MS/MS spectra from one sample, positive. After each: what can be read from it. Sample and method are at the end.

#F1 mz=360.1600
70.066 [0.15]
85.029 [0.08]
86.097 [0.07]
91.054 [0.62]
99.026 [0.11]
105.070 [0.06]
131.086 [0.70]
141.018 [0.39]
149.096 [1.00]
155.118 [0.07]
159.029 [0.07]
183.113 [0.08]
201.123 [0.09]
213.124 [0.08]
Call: By mass alone: 149.096 C10H13O+, 131.086 C10H11+, 105.070 C8H9+, 91.054 C7H7+, 86.097 C5H12N+, 85.029 C4H5O2+, 70.066 C4H8N+. Possible markers: 91.054 (benzyl or tropylium). It comes off at 137 s.

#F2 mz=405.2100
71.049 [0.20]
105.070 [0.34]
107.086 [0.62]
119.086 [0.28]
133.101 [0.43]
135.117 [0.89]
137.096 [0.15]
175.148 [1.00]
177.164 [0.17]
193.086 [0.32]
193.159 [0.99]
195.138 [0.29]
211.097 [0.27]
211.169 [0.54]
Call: By mass alone: 135.117 C10H15+, 133.101 C10H13+, 119.086 C9H11+, 107.086 C8H11+, 105.070 C8H9+, 71.049 C4H7O+. Candidate ion formulas, none certain: C19H33O9+ (100% of fragment height). It comes off at 170 s.

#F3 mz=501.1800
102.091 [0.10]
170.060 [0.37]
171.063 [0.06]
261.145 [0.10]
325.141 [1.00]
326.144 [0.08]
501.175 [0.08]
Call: Candidate ion formulas, none certain: C24H29N4O6S+ (100% of fragment height). It comes off at 160 s.

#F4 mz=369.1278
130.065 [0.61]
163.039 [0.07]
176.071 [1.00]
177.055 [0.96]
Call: Likely formula C16H17NO8 ([M+NH4]+, ion C16H21N2O8+). It comes off at 137 s.
Peak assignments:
130.065 = C9H8N+
163.039 = C9H7O3+
176.071 = C10H10NO2+
177.055 = C10H9O3+
Chance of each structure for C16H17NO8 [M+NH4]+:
Indolylacetylglucuronide, O=C(Cc1c[nH]c2ccccc12)OC1OC(C(=O)O)C(O)C(O)C1O (0.13)
O=C(O)Cc1cn(C2OC(C(=O)O)C(O)C(O)C2O)c2ccccc12 (in silico) (0.04)
other (0.83)

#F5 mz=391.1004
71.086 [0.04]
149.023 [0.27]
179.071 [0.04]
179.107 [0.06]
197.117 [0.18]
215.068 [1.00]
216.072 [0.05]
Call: Likely formula C17H20O9 ([M+Na]+, ion C17H20NaO9+). It comes off at 123 s.
Peak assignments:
71.086 = C5H11+
149.023 = C8H5O3+
179.071 = C10H11O3+
179.107 = C11H15O2+
197.117 = C11H17O3+
215.068 = C11H12NaO3+

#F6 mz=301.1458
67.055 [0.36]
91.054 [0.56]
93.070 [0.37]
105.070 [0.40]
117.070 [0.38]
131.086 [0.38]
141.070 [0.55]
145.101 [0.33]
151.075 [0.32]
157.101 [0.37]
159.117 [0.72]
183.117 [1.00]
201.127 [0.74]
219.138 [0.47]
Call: Candidate ion formulas, none certain: C15H25O4S+ (100% of fragment height); C18H22ClN2+ (90% of fragment height). Under C15H25O4S+: fragments: 219.138 C14H19O2+, 201.127 C14H17O+, 183.117 C14H15+, 159.117 C12H15+, 157.101 C12H13+, 151.075 C9H11O2+, 145.101 C11H13+, 141.070 C11H9+, 131.086 C10H11+, 117.070 C9H9+, 105.070 C8H9+, 93.070 C7H9+, 91.054 C7H7+, 67.055 C5H7+. It comes off at 169 s.

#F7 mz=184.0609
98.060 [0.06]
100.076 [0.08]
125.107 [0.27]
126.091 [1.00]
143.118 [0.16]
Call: Tentative composition C8H10NO4+. Possibly formed in the source. Much of the strong signal is not assigned to this ion. It comes off at 46 s.

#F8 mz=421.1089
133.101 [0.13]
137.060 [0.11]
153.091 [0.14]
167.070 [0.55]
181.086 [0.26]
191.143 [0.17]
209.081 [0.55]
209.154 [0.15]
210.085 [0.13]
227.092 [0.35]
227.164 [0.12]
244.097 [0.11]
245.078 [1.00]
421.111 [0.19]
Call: Likely formula C18H22O10 ([M+Na]+, ion C18H22NaO10+). It comes off at 122 s.
Peak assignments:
133.101 = C10H13+
137.060 = C8H9O2+
153.091 = C9H13O2+
167.070 = C9H11O3+
181.086 = C10H13O3+
191.143 = C13H19O+
209.081 = C11H13O4+
227.092 = C11H15O5+
245.078 = C12H14NaO4+
421.111 = C18H22NaO10+ precursor

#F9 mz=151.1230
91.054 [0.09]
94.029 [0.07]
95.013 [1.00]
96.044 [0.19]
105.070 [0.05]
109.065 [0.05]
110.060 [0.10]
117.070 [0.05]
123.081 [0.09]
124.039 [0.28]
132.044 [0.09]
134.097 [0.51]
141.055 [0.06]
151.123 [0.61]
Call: Tentative composition C9H15N2+. It comes off at 41 s.

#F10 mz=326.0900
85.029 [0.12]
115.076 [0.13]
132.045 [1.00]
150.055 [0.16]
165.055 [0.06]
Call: Candidate ion formulas, none certain: C11H20NO8S+ (92% of fragment height); C13H17N3O5P+ (100% of fragment height); C14H17ClN3O4+ (100% of fragment height). Top candidate: [M+H]+ of C11H19NO8S. Under C11H20NO8S+: fragments: 165.055 C9H9O3+, 150.055 C8H8NO2+, 132.045 C8H6NO+, 115.076 C6H11O2+, 85.029 C4H5O2+. It comes off at 52 s.

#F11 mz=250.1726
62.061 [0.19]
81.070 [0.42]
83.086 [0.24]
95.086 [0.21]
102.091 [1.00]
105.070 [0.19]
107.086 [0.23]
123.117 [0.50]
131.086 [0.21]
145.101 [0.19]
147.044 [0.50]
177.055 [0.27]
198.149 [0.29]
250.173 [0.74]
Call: Not annotated. It comes off at 132 s.

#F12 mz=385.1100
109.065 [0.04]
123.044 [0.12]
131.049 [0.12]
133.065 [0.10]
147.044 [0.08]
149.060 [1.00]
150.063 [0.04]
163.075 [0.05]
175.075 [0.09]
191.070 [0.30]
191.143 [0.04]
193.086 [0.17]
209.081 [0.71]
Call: Tentative composition C15H22NaO10+. This ion alone may not settle the call. It comes off at 114 s.
Peak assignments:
109.065 = C7H9O+
123.044 = C7H7O2+
131.049 = C9H7O+
133.065 = C9H9O+
147.044 = C9H7O2+
149.060 = C9H9O2+
163.075 = C10H11O2+
175.075 = C11H11O2+
191.070 = C11H11O3+
193.086 = C11H13O3+
209.081 = C11H13O4+

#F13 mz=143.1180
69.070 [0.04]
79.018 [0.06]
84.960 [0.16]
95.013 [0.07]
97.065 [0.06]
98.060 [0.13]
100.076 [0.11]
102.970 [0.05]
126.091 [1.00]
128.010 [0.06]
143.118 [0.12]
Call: Likely formula C7H14N2O ([M+H]+, ion C7H15N2O+). It comes off at 39 s.
Peak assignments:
69.070 = C5H9+ (loss of C2H6N2O)
97.065 = C6H9O+ (loss of CH6N2)
98.060 = C5H8NO+ (loss of C2H7N)
100.076 = C5H10NO+ (loss of C2H5N)
126.091 = C7H12NO+ (loss of NH3)
143.118 = C7H15N2O+ precursor

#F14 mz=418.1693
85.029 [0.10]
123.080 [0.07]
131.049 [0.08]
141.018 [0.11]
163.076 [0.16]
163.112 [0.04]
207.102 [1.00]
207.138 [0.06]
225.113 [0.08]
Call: By mass alone: 85.029 C4H5O2+. Candidate ion formulas, none certain: C18H28NO10+ (93% of fragment height). It comes off at 151 s.

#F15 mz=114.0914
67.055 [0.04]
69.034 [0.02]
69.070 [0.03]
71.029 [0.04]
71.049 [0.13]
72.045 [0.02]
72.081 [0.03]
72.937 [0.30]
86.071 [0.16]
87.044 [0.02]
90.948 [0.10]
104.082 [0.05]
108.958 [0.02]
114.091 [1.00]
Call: Ion formula C6H12NO+; adduct and structure open. It comes off at 33 s.

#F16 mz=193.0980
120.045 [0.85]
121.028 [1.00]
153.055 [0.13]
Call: Candidate ion formulas, none certain: C10H13N2O2+ (86% of fragment height). It comes off at 37 s.

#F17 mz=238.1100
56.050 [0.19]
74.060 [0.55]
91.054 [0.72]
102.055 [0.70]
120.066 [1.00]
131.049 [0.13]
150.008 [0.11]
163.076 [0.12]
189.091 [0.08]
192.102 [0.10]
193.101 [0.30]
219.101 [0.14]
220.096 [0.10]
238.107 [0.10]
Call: By mass alone: 120.066 C4H10NO3+, 102.055 C4H8NO2+, 91.054 C7H7+, 74.060 C3H8NO+, 56.050 C3H6N+. Possible markers: 91.054 (benzyl or tropylium). Candidate ion formulas, none certain: C9H20NO4S+ (52% of fragment height). It comes off at 125 s.

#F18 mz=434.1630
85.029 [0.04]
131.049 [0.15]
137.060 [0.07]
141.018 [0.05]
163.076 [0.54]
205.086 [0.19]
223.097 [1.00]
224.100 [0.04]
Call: Likely formula C18H24O11 ([M+NH4]+, ion C18H28NO11+). A better scan would help confirm this. It comes off at 97 s.
Peak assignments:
85.029 = C4H5O2+
131.049 = C9H7O+
137.060 = C8H9O2+
141.018 = C6H5O4+
163.076 = C10H11O2+
205.086 = C12H13O3+
223.097 = C12H15O4+

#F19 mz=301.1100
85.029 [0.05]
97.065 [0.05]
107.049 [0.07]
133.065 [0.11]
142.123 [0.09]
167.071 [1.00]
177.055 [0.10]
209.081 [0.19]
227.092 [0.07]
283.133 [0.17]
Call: By mass alone: 85.029 C4H5O2+. It comes off at 136 s.

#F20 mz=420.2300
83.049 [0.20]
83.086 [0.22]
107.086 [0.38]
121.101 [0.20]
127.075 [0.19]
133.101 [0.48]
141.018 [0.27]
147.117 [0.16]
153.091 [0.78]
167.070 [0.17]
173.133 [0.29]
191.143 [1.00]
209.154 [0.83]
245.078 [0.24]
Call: By mass alone: 173.133 C13H17+, 147.117 C11H15+, 133.101 C10H13+, 121.101 C9H13+, 107.086 C8H11+, 83.086 C6H11+, 83.049 C5H7O+. Candidate ion formulas, none certain: C23H35NO4P+ (95% of fragment height). It comes off at 128 s.

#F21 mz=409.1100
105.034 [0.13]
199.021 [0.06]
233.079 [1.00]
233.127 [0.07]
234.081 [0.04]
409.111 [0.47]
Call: Likely formula C17H22O10 ([M+Na]+, ion C17H22NaO10+). It comes off at 78 s.
Peak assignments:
105.034 = C7H5O+
199.021 = C6H8NaO6+
233.079 = C11H14NaO4+
409.111 = C17H22NaO10+ precursor

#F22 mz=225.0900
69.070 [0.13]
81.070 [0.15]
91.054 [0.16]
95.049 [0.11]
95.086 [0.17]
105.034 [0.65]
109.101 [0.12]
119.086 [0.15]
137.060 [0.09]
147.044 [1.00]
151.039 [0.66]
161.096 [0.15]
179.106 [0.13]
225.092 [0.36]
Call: Losses from the precursor: C6H6 to 147.044. By mass alone: 119.086 C9H11+, 95.086 C7H11+, 91.054 C7H7+, 81.070 C6H9+, 69.070 C5H9+. Possible markers: 91.054 (benzyl or tropylium). It comes off at 18 s.

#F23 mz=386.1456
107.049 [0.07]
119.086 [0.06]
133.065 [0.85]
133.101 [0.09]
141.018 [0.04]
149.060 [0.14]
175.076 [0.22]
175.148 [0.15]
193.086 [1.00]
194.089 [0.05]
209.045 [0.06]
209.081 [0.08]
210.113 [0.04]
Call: Likely formula C17H20O9 ([M+NH4]+, ion C17H24NO9+). A better scan would help confirm this. It comes off at 108 s.
Peak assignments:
107.049 = C7H7O+
119.086 = C9H11+
133.065 = C9H9O+
133.101 = C10H13+
141.018 = C6H5O4+
149.060 = C9H9O2+
175.076 = C11H11O2+
175.148 = C13H19+
193.086 = C11H13O3+
209.045 = C10H9O5+
209.081 = C11H13O4+
210.113 = C11H16NO3+

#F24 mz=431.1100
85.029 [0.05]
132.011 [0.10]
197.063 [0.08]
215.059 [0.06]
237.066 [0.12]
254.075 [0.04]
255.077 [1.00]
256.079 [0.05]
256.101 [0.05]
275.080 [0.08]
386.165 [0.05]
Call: Losses from the precursor: C6H8O6 to 255.077. Candidate ion formulas, none certain: C17H23N2O9S+ (96% of fragment height). It comes off at 137 s.

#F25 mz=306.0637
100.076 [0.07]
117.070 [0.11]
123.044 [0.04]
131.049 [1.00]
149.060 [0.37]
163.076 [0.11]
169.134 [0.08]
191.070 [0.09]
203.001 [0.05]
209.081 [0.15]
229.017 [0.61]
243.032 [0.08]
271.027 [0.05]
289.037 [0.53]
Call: Tentative composition C11H16NO7S+. It comes off at 107 s.
Peak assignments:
117.070 = C9H9+
123.044 = C7H7O2+
131.049 = C9H7O+
149.060 = C9H9O2+
163.076 = C10H11O2+
203.001 = C7H7O5S+
209.081 = C11H13O4+ (loss of H3NO3S)
229.017 = C9H9O5S+ (loss of C2H7NO2)
243.032 = C10H11O5S+ (loss of CH5NO2)
271.027 = C11H11O6S+ (loss of H2O + NH3)
289.037 = C11H13O7S+ (loss of NH3)
Chance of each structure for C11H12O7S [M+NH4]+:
O=C1CCC(Cc2ccc(O)c(OS(=O)(=O)O)c2)O1 (0.14)
O=C1CCC(Cc2ccc(OS(=O)(=O)O)c(O)c2)O1 (0.04)
other (0.82)

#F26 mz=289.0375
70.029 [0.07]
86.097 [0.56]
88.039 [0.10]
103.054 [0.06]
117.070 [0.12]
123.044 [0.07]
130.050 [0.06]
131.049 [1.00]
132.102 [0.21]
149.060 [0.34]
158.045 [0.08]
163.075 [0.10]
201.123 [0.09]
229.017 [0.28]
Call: Losses from the precursor: C2H4O2 to 229.017. By mass alone: 117.070 C9H9+, 103.054 C8H7+, 88.039 C3H6NO2+, 86.097 C5H12N+, 70.029 C3H4NO+. Possible markers: 86.097 (leucine or isoleucine immonium). It comes off at 110 s.

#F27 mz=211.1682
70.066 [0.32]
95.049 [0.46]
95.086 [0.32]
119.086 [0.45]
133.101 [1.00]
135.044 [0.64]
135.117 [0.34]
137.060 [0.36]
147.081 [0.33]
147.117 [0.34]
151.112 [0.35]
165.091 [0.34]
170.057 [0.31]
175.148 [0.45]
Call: Losses from the precursor: 2 H2O to 175.148. By mass alone: 135.117 C10H15+, 95.086 C7H11+. It comes off at 133 s.

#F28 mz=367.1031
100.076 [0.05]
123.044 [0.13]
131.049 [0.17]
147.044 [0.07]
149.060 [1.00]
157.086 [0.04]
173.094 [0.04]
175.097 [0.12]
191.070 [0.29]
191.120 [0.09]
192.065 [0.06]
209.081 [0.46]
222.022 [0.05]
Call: Tentative composition C17H19O9+. It comes off at 115 s.
Peak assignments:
123.044 = C7H7O2+
131.049 = C9H7O+
147.044 = C9H7O2+
149.060 = C9H9O2+
157.086 = C8H13O3+
191.070 = C11H11O3+
209.081 = C11H13O4+

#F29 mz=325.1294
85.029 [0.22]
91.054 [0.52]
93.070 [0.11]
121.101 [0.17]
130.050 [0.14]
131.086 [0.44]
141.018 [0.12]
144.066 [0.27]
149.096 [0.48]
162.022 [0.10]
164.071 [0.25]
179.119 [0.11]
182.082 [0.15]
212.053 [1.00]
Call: Losses from the precursor: C6H8O6 to 149.096. By mass alone: 149.096 C10H13O+, 144.066 C6H10NO3+, 131.086 C10H11+, 130.050 C5H8NO3+, 121.101 C9H13+, 93.070 C7H9+, 91.054 C7H7+, 85.029 C4H5O2+. Possible markers: 91.054 (benzyl or tropylium). It comes off at 138 s.

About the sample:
Sample origin: Homo sapiens
Acquired on: Q Exactive
Preparation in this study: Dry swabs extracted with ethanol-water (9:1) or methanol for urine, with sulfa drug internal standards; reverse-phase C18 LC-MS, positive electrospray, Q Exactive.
This injection: method: C18 positive ESI, Q Exactive; extract: methanol; clinical group: healthy; material: urine
Title: Amerindians UrbanizationGradient
